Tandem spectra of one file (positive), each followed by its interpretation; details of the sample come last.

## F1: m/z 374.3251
97.067 [89] | 105.069 [50] <C8H9+> | 107.086 [79] <C8H11+> | 119.086 [41] <C9H11+> | 121.101 [55] <C9H13+> | 131.086 [40] <C10H11+> | 151.035 [44] | 153.060 [59] | 156.995 [68] | 163.111 [62] <C11H15O+> | 181.109 [51] | 210.098 [58] | 213.166 [69] | 255.232 [999] <C16H31O2+> | 255.276 [47] | 256.238 [150] | 256.271 [42] | 257.235 [98] | 269.269 [46] | 276.074 [49] | 281.147 [58] | 282.278 [57] <C18H36NO+ (loss of C3H8O3)> | 309.167 [61] | 317.135 [70] | 335.082 [56] | 335.154 [41] | 353.165 [67] | 355.210 [76]
Result: Best ion formula, uncertain: C21H44NO4+. Confidence 0.58. Retention 6.6 min.

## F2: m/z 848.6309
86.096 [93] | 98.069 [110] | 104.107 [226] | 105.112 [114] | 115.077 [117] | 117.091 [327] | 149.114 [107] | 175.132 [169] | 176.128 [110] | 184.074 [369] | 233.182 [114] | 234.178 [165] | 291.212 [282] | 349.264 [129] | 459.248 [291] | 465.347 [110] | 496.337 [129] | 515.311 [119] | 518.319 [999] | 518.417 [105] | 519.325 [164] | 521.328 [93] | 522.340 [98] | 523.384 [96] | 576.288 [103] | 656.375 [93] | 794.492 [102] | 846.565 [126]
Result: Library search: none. Formula: undetermined. Fragments with one fitting formula: 104.107 C5H14NO+, 86.096 C5H12N+. Often a marker: 104.107 (choline); isomers are possible. Retention 6.8 min.

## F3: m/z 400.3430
81.070 [72] <C6H9+> | 85.029 [480] <C4H5O2+> | 87.047 [74] | 97.071 [78] | 97.101 [74] <C7H13+> | 107.080 [57] | 111.116 [79] <C8H15+> | 142.834 [69] | 144.103 [150] <C7H14NO2+> | 156.080 [73] | 157.100 [63] | 163.111 [56] <C11H15O+> | 171.014 [68] | 187.024 [57] | 227.085 [55] | 228.973 [59] | 260.086 [68] | 281.128 [75] | 283.151 [67] | 283.263 [999] <C18H35O2+> | 283.311 [192] | 284.265 [224] | 284.306 [91] | 285.272 [59] | 341.277 [77] | 343.228 [59] | 361.250 [60] | 400.341 [346] <C23H46NO4+ precursor>
Result: Best ion formula, uncertain: C23H46NO4+. Class: Fatty Acyls. Confidence 0.83. Retention 7.3 min.

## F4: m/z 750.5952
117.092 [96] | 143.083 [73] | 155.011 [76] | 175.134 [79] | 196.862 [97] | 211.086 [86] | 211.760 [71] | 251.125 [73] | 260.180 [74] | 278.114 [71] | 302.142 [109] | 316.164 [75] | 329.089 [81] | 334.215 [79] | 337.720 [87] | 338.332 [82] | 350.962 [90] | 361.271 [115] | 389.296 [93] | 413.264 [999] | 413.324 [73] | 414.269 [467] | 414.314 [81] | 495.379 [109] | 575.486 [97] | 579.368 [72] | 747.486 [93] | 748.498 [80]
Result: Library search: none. Formula: undetermined. Fragments with one fitting formula: 117.092 C6H13O2+. Retention 10.0 min.

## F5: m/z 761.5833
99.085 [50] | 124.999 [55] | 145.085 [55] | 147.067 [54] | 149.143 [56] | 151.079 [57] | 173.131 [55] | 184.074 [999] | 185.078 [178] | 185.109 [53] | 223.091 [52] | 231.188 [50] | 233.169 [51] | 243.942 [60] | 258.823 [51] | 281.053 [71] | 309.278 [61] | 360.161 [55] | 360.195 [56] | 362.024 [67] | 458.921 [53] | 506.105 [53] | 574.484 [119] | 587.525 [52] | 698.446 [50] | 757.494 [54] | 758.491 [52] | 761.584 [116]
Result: Best ion formula, uncertain: C42H83NO8P+. The selected precursor is its M+1 isotope peak. Confidence 0.51. Retention 10.6 min.

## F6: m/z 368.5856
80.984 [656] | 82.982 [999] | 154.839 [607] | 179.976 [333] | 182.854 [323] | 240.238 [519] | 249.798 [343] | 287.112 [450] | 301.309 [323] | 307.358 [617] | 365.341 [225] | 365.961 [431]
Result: Likely inorganic or metal-containing ion. Confidence 0.65. Retention 11.0 min.

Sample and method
Species: Mus musculus
Instrument: maXis
This injection: genotype: germ free; method: extraction ethanol-water (9:1); C18 positive ESI; extract: ethanol-water (9:1); sex: female; health: healthy
Data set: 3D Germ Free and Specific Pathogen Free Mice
